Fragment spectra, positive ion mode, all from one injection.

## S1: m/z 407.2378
84.0827 170
86.0962 304 C5H12N+
120.0810 372 C8H10N+
147.0770 125 C5H11N2O3+
156.0655 90 C7H10NO3+
164.1062 94 C10H14NO+
171.1143 107 C8H15N2O2+
196.1323 78 C11H18NO2+
203.0828 83 C11H11N2O2+
210.1117 107 C11H16NO3+
212.1273 281 C11H18NO3+
230.1407 360 C11H20NO4+
233.1647 115
245.1843 101 C12H25N2O3+
248.1457 80
261.1632 139
295.1308 108
323.1956 999 C17H27N2O4+
324.1972 155
353.2037 88
371.2176 694 C18H31N2O6+
372.2221 207
389.2263 382 C18H33N2O7+
398.7036 98
404.8829 92
405.2182 377
405.7180 96
407.2408 824 C18H35N2O8+ precursor
Annotation: Tentative composition C18H35N2O8+. (p = 0.58). Observed at 2.0 min.

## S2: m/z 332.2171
84.0802 146 C5H10N+
86.0971 604 C5H12N+
104.0568 157
120.0802 273 C8H10N+
136.0765 179 C8H10NO+
147.1137 165 C6H15N2O2+
156.0762 390 C6H10N3O2+
157.1357 300
167.0726 128
169.0977 172 C8H13N2O2+
170.0628 216
173.1269 604
175.1225 172 C11H15N2+
185.1268 234
188.0744 172
201.1234 999 C9H17N2O3+
215.1384 452 C10H19N2O3+
219.1317 218
235.1215 159
237.1227 463 C12H17N2O3+
253.1295 349
265.1168 161
282.1386 132
301.1661 121
313.1191 214
330.2064 225
330.6745 143
332.2190 452 C15H30N3O5+ precursor
Annotation: Tentative composition C15H30N3O5+. This scan alone may not settle the call. (p = 0.74). Observed at 2.0 min.
Structure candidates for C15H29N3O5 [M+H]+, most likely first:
Ser-Ile-Ile, CCC(C)C(NC(=O)C(NC(=O)C(N)CO)C(C)CC)C(=O)O, p=0.09
Ser-Ile-Leu, CCC(C)C(NC(=O)C(N)CO)C(=O)NC(CC(C)C)C(=O)O, p=0.06
Ser-Leu-Ile, CCC(C)C(NC(=O)C(CC(C)C)NC(=O)C(N)CO)C(=O)O, p=0.05
Ser-Leu-Leu, CC(C)CC(NC(=O)C(CC(C)C)NC(=O)C(N)CO)C(=O)O, p=0.05
Ile-Ser-Ile, CCC(C)C(N)C(=O)NC(CO)C(=O)NC(C(=O)O)C(C)CC, p=0.04
none of these, p=0.71

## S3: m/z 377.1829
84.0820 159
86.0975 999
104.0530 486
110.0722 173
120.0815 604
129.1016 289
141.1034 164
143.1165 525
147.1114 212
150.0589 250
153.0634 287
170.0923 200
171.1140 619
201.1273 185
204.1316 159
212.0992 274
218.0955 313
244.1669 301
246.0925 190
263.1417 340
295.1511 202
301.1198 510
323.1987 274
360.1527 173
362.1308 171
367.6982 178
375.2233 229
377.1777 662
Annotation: Fragments with one fitting formula: 141.1034 C7H13N2O+, 120.0815 C8H10N+, 86.0975 C5H12N+, 84.0820 C5H10N+. Formula: undetermined. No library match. Observed at 2.0 min.

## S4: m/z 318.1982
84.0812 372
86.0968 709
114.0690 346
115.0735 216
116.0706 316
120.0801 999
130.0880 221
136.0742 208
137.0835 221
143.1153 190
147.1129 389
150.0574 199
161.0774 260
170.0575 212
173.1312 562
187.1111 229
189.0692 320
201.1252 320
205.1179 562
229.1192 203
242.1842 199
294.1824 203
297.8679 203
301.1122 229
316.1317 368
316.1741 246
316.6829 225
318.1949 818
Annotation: Fragments with one fitting formula: 116.0706 C5H10NO2+, 86.0968 C5H12N+, 84.0812 C5H10N+. Formula: undetermined. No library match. Observed at 2.0 min.

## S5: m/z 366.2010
84.0809 116 C5H10N+
86.0962 999 C5H12N+
104.0521 104
120.0796 504 C8H10N+
136.0750 175 C8H10NO+
143.1183 234 C7H15N2O+
147.0633 97
147.1138 210 C6H15N2O2+
157.1337 194 C8H17N2O+
171.1056 102
185.1295 495 C9H17N2O2+
195.0863 109
198.1364 100
204.1346 163 C8H18N3O3+
215.1370 109
221.1268 133
223.1066 102 C11H15N2O3+
226.1569 99
233.0949 135
233.1678 237
244.1654 152 C11H22N3O3+
251.1059 151 C17H15O2+
261.1596 182 C15H21N2O2+
263.1358 99
346.1762 111
350.1032 107
364.1894 431
366.1971 303
Annotation: Tentative composition C18H28N3O5+. This scan alone may not settle the call. (p = 0.74). Observed at 2.0 min.

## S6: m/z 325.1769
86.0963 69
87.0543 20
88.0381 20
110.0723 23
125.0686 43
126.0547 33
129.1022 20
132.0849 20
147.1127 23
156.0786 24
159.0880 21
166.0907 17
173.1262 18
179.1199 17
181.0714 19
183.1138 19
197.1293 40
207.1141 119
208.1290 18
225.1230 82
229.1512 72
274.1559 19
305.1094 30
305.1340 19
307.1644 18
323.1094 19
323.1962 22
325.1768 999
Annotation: Neutral losses: C6H10O4 to 179.1199. Fragments with one fitting formula: 88.0381 C3H6NO2+, 87.0543 C3H7N2O+, 86.0963 C5H12N+. Formula candidates: C13H29N2O5S+ 0.08. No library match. Observed at 2.0 min.

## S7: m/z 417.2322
86.0973 999 C5H12N+
120.0838 216
129.1019 216 C6H13N2O+
141.0650 161 C6H9N2O2+
144.0605 151
147.1118 167 C6H15N2O2+
157.1343 253 C8H17N2O+
159.0757 177 C6H11N2O3+
173.0884 218
183.1121 192 C9H15N2O2+
185.1274 159 C9H17N2O2+
186.0861 240 C7H12N3O3+
187.0682 190
188.1115 175
201.1190 206
217.1289 173 C8H17N4O3+
219.1328 139 C9H19N2O4+
231.1746 285 C16H23O+
232.1283 163 C9H18N3O4+
233.1458 224
234.1578 135
246.1434 128 C10H20N3O4+
275.1128 145 C12H19O7+
286.1407 273 C12H20N3O5+
300.1597 202
300.1912 145 C14H26N3O4+
319.1765 128
399.2033 155
Annotation: Tentative composition C18H33N4O7+. This spectrum alone may not be enough to confirm it. (p = 0.57). Observed at 2.0 min.

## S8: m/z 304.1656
86.0968 267 C5H12N+
110.0684 69
116.0700 87 C5H10NO2+
120.0804 60 C8H10N+
127.0830 90
129.1021 59 C6H13N2O+
130.0662 107 C9H8N+
132.0808 241 C9H10N+
132.1018 106 C6H14NO2+
136.0764 74 C8H10NO+
144.0757 208 C5H10N3O2+
156.0744 111
157.1383 85
159.0922 999 C10H11N2+
166.0611 60 C7H8N3O2+
170.0586 160
171.1113 105
173.1241 59
175.1170 76
185.1306 70
188.0713 198 C11H10NO2+
201.1263 69
203.1396 59
205.0979 436 C11H13N2O2+
206.1010 111
287.1424 534
294.1877 74
304.1666 640 C16H22N3O3+ precursor
Annotation: [M+H]+ of C16H21N3O3; a weak lead is tryptophylvaline, CC(C)C(NC(=O)C(N)Cc1c[nH]c2ccccc12)C(=O)O or something close to it. (p = 0.53). Observed at 2.0 min.
Structure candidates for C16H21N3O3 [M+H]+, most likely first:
tryptophylvaline, CC(C)C(NC(=O)C(N)Cc1c[nH]c2ccccc12)C(=O)O, p=0.53
Val-trp, CC(C)C(N)C(=O)NC(Cc1c[nH]c2ccccc12)C(=O)O, p=0.11
none of these, p=0.36

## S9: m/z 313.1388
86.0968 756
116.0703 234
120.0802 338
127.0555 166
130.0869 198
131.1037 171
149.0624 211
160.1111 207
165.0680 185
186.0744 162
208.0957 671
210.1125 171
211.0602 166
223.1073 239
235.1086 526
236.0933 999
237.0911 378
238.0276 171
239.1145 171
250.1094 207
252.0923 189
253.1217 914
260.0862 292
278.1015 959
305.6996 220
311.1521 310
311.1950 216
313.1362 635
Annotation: Neutral losses: H2O + NH3 to 278.1015. Fragments with one fitting formula: 127.0555 C10H7+, 116.0703 C5H10NO2+, 86.0968 C5H12N+. Formula: undetermined. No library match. Observed at 2.0 min.

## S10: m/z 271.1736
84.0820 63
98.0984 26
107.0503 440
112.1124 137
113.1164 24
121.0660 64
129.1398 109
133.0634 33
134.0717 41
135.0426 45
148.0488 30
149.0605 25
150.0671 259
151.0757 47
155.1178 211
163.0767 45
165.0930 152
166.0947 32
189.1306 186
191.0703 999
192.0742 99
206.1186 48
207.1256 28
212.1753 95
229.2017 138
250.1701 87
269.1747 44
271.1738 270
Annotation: Fragments with one fitting formula: 129.1398 C7H17N2+, 112.1124 C7H14N+, 84.0820 C5H10N+. Formula: undetermined. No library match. Observed at 2.1 min.

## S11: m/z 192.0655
81.0710 20
118.0663 31
128.0500 149 C9H6N+
146.0601 976 C9H8NO+
147.0603 20
160.0399 20
162.0727 20
163.0723 24
174.0535 50
181.0807 35
192.0658 999 C10H10NO3+ precursor
Annotation: C10H10NO3+; most likely C10H9NO3 as [M+H]+. No structure assigned. This scan alone may not settle the call. (p = 0.93). Observed at 2.1 min.
Structure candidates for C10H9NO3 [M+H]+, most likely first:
(2-oxo-2,3-dihydro-1H-indol-3-yl)acetic acid, O=C(O)CC1C(O)=Nc2ccccc21, p=0.20
3-oxo-2,4-dihydro-1H-quinoline-2-carboxylic acid, O=C(O)C1Nc2ccccc2CC1=O, p=0.06
2-oxo-1,2,3,4-tetrahydroquinoline-4-carboxylic acid, O=C(O)C1CC(O)=Nc2ccccc21, p=0.03
5-hydroxyindole-3-acetic acid, O=C(O)Cc1c[nH]c2ccc(O)cc12, p=0.03
none of these, p=0.68

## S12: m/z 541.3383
86.0962 29 C5H12N+
88.0384 35 C3H6NO2+
132.0791 25
136.0790 66
151.0756 30 C9H11O2+
153.0972 26
163.0602 28 C6H11O5+
183.1480 38 C10H19N2O+
188.0771 26
191.0704 282 C11H11O3+
192.0674 36 C10H10NO3+
201.1274 34 C14H17O+
206.1165 26
211.1414 25 C6H19N4O4+
213.0888 27 C9H13N2O4+
231.1098 26 C8H15N4O4+
244.0876 35 C16H10N3+
248.1254 96 C9H18N3O5+
288.2008 28
377.2249 31
377.2565 66
498.4911 29
538.2411 59
538.2835 47
539.1980 38
539.2576 70
539.7427 25
541.3381 999 C30H45N4O5+ precursor
Annotation: C30H45N4O5+; most likely C30H44N4O5 as [M+H]+. No structure assigned. This scan alone may not settle the call. (p = 0.70). Observed at 2.1 min.

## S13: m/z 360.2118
86.0977 144 C5H12N+
88.0390 103 C3H6NO2+
102.0546 225 C4H8NO2+
120.0792 252
129.1043 210
132.0674 95
132.1010 142 C6H14NO2+
143.1186 193 C7H15N2O+
146.0891 117
147.1146 130
167.0885 107
184.0801 88
197.1256 176
201.1212 379
203.1349 178
213.1605 215 C11H21N2O2+
227.1000 105
228.1391 215 C15H18NO+
229.1174 999 C10H17N2O4+
242.1507 171 C11H20N3O3+
243.1317 227
245.1409 88
247.1109 130
256.0944 132
304.1731 103
325.1523 93
358.2263 210
360.2094 291 C16H30N3O6+ precursor
Annotation: C16H30N3O6+; most likely C16H29N3O6 as [M+H]+. No structure assigned. This scan alone may not settle the call. (p = 0.88). Observed at 2.1 min.

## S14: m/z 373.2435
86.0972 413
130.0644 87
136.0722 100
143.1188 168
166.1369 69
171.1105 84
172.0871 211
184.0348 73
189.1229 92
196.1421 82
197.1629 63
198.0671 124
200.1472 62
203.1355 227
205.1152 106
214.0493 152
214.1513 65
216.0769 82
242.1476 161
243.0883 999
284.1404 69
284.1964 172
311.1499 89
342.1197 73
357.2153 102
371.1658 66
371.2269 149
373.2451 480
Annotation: Composition C17H33N4O5+; not identified further. This scan alone may not settle the call. Observed at 2.1 min.

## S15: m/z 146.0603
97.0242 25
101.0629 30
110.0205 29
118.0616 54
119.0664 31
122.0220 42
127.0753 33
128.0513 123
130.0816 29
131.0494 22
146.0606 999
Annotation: Composition C9H8NO+; not identified further. May be an in-source fragment. Observed at 2.1 min.

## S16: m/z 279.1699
86.0943 39
88.0405 24
119.0471 22
120.0611 39
120.0812 999 C8H10N+
121.0830 85
129.1013 39
132.0978 57
135.0893 21
136.0815 26
148.0735 21
164.0566 21
169.1033 23
169.1673 22
177.0709 26
183.0212 22
187.0914 45
197.1282 23
199.1756 32
213.0779 22
233.1655 92 C14H21N2O+
234.1649 29
254.1094 22
260.1510 28
261.1071 32
261.1548 23
262.1687 30
279.1707 456 C15H23N2O3+ precursor
Annotation: [M+H]+ of C15H22N2O3; a weak lead is H-Ile-Phe, CCC(C)C(N)C(=O)NC(Cc1ccccc1)C(=O)O or something close to it. This scan alone may not settle the call. (p = 0.68). Observed at 2.2 min.
Structure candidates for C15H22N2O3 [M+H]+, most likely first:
H-Ile-Phe, CCC(C)C(N)C(=O)NC(Cc1ccccc1)C(=O)O, p=0.26
H-Leu-Phe-OH, CC(C)CC(N)C(=O)NC(Cc1ccccc1)C(=O)O, p=0.16
none of these, p=0.58

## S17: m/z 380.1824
86.0954 205 C5H12N+
88.0404 170 C3H6NO2+
104.0540 151
120.0810 856 C8H10N+
130.0741 186
136.0750 138 C8H10NO+
166.0843 267
175.0861 213 C10H11N2O+
185.1151 143
187.1013 149
197.1308 159
214.1199 367 C9H16N3O3+
215.1024 486 C9H15N2O4+
219.0798 173 C16H11O+
233.1738 205
235.1077 999 C12H15N2O3+
247.0842 132
247.1163 143
248.0898 143 C8H14N3O6+
263.0966 470
264.0978 140
265.1603 140
281.1112 132 C13H17N2O5+
331.0807 162
371.7179 159
378.1674 378
378.6670 221
380.1800 891 C18H26N3O6+ precursor
Annotation: [M+H]+ of C18H25N3O6; a weak lead is Asp-Val-Phe, CC(C)C(NC(=O)C(N)CC(=O)O)C(=O)NC(Cc1ccccc1)C(=O)O or something close to it. This scan alone may not settle the call. (p = 0.53). Observed at 2.2 min.
Structure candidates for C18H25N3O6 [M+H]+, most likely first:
Asp-Val-Phe, CC(C)C(NC(=O)C(N)CC(=O)O)C(=O)NC(Cc1ccccc1)C(=O)O, p=0.53
none of these, p=0.47

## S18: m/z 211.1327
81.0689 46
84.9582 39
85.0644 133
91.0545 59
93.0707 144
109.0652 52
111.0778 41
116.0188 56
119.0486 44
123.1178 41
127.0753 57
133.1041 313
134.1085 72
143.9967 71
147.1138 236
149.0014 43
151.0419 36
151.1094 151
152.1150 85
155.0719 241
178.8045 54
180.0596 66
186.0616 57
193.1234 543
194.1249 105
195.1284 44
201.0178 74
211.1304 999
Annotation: Neutral losses: H2O to 193.1234. Fragments with one fitting formula: 123.1178 C9H15+, 93.0707 C7H9+, 91.0545 C7H7+. Formula: undetermined. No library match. Observed at 2.2 min.

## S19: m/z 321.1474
86.0999 63
103.0189 77
114.0549 121 C5H8NO2+
120.0462 141
120.0815 146 C8H10N+
129.1057 70
149.0767 100
157.0916 71
162.0775 61 C6H12NO4+
166.0833 294
172.0965 77 C8H14NO3+
191.0847 999 C7H15N2O2S+
192.0889 123
201.1295 100 C11H21OS+
202.0846 61
210.1267 56
212.1287 87 C11H18NO3+
233.1003 80
244.1698 63
275.1764 68
296.1732 85
303.1336 284
304.0862 100
304.1395 99
310.6738 58
311.1308 65
319.1024 85
321.1514 94 C13H25N2O5S+ precursor
Annotation: Tentative composition C13H25N2O5S+. (p = 0.56). Observed at 2.2 min.

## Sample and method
Sample origin: Mus musculus
Instrument: Bruker impact HD (Q-TOF)
Preparation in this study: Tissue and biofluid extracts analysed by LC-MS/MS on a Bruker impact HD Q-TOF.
This injection: time: embryonic day 17.5; treatment: poly(I:C) (maternal immune stimulation)
Data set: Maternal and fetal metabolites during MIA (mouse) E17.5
Keywords: Microbiome, pregnancy, fetomaternal
MassIVE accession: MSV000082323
